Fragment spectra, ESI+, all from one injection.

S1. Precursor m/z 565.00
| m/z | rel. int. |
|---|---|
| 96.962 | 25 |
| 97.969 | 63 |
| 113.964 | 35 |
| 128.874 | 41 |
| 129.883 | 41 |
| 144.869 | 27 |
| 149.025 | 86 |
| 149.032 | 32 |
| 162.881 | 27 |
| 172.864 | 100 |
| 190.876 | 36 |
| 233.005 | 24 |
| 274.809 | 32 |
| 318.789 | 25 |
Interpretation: Reads as inorganic or metal-containing ion. A better scan would help confirm this. (p = 0.78). Retention time: 21.5 min.

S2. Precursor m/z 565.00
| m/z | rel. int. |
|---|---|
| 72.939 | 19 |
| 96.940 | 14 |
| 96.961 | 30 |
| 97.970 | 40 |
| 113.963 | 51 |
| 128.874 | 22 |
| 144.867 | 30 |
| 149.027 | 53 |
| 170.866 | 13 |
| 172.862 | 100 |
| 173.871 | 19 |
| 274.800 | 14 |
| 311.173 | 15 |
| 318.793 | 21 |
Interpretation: Reads as inorganic or metal-containing ion. (p = 0.65). Retention time: 21.5 min.

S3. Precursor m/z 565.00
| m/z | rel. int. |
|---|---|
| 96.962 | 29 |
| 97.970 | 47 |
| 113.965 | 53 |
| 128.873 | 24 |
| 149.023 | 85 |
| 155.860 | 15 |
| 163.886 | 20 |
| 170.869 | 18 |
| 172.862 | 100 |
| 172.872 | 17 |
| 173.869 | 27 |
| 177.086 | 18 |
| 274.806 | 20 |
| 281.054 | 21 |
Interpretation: Reads as inorganic or metal-containing ion. (p = 0.65). Retention time: 21.6 min.

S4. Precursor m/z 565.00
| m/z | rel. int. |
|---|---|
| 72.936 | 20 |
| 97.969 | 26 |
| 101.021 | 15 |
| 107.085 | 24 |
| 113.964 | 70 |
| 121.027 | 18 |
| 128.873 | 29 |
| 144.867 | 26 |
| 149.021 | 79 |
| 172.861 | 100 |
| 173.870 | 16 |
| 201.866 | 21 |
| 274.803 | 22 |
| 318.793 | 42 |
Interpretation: Reads as inorganic or metal-containing ion. (p = 0.65). Retention time: 21.6 min.

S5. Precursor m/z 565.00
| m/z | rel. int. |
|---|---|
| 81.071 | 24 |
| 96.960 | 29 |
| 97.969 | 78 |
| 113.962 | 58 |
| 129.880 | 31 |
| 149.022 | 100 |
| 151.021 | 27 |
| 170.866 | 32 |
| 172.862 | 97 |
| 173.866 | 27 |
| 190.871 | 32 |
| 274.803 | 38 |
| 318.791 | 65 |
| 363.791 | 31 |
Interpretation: Reads as inorganic or metal-containing ion. (p = 0.65). Retention time: 21.6 min.

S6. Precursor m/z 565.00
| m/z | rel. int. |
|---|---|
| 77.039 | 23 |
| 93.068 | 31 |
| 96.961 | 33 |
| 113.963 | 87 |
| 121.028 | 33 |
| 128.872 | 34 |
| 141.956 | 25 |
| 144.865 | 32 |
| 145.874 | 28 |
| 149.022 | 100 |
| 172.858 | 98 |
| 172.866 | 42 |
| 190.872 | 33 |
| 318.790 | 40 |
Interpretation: Reads as inorganic or metal-containing ion. (p = 0.65). Retention time: 21.6 min.

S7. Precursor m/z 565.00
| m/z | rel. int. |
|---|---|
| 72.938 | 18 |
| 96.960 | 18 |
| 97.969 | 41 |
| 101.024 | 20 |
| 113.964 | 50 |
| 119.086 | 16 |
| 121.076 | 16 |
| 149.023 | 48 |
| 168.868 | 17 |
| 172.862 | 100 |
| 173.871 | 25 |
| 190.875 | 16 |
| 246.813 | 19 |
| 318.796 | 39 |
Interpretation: Reads as inorganic or metal-containing ion. (p = 0.65). Retention time: 21.7 min.

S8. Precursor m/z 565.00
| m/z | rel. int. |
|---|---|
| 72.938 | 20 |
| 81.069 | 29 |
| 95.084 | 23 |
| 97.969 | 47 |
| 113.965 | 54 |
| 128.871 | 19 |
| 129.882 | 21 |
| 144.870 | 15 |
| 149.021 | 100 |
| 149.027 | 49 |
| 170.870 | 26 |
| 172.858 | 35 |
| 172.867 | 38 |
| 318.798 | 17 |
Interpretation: Reads as inorganic or metal-containing ion. (p = 0.65). Retention time: 21.7 min.

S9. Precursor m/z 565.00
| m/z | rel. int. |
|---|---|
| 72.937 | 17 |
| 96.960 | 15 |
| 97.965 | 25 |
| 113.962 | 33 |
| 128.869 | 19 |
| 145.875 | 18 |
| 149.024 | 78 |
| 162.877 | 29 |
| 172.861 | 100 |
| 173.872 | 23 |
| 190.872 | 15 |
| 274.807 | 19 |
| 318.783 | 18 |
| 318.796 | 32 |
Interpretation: Reads as inorganic or metal-containing ion. (p = 0.65). Retention time: 21.7 min.

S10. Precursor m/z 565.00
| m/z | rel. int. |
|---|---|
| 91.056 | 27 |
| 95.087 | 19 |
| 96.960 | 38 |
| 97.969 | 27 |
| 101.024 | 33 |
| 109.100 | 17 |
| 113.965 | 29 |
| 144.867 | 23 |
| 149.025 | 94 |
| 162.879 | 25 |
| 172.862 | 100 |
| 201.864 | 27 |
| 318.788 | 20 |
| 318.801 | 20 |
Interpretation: Reads as inorganic or metal-containing ion. (p = 0.65). Retention time: 21.7 min.

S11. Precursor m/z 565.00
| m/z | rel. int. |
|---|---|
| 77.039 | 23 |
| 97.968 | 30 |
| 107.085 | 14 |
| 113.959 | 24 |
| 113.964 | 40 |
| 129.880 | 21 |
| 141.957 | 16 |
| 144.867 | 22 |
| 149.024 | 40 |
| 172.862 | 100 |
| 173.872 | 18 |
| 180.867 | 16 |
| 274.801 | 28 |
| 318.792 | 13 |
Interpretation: Reads as inorganic or metal-containing ion. (p = 0.65). Retention time: 21.7 min.

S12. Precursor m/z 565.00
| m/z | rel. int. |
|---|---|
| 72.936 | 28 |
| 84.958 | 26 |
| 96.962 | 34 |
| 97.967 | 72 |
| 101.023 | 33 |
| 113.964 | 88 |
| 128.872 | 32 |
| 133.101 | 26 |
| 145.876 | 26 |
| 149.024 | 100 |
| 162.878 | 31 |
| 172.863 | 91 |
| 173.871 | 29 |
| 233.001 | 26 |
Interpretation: Reads as inorganic or metal-containing ion. (p = 0.65). Retention time: 21.8 min.

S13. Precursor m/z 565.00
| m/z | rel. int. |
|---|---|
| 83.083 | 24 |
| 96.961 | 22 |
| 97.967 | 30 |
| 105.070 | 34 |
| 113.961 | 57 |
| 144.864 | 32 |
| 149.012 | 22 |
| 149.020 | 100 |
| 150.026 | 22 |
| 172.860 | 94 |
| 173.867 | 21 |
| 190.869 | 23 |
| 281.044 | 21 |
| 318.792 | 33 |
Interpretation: Reads as inorganic or metal-containing ion. (p = 0.65). Retention time: 21.9 min.

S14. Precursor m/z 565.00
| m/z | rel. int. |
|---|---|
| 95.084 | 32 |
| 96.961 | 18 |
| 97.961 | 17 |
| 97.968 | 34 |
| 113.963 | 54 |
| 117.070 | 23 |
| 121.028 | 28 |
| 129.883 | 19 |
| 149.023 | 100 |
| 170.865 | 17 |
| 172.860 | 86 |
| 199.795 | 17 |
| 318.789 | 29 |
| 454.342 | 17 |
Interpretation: Reads as inorganic or metal-containing ion. (p = 0.65). Retention time: 21.9 min.

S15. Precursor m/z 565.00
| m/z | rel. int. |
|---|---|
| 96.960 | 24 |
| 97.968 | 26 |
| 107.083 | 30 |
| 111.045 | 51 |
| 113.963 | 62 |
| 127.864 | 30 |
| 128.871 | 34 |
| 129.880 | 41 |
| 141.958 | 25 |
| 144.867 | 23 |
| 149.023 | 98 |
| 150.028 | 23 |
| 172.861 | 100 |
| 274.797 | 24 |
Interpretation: Reads as inorganic or metal-containing ion. (p = 0.65). Retention time: 21.9 min.

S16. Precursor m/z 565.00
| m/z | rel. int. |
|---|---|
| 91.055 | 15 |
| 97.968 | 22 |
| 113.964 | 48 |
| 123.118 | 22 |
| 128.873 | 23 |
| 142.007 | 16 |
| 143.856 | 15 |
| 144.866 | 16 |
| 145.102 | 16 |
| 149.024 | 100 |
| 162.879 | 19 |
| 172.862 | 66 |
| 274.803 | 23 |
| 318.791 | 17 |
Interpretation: Reads as inorganic or metal-containing ion. (p = 0.65). Retention time: 22.0 min.

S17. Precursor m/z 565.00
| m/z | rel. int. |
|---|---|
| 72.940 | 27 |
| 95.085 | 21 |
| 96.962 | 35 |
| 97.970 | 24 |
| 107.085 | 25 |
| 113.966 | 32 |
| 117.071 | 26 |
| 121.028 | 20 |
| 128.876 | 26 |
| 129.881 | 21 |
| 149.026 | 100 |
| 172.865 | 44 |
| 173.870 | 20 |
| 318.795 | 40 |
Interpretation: Reads as inorganic or metal-containing ion. (p = 0.65). Retention time: 22.3 min.

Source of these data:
Sample origin: Actinobacteria
Instrument: Xevo G2 Q-Tof
Study design: Marine actinobacteria isolate A07A1 was obtained from marine biota and examined for antibiofilm activity.
Sample metadata: method: Xevo G2 Q-Tof
Study: A07A1 Actinobacteria as Antibiofilm
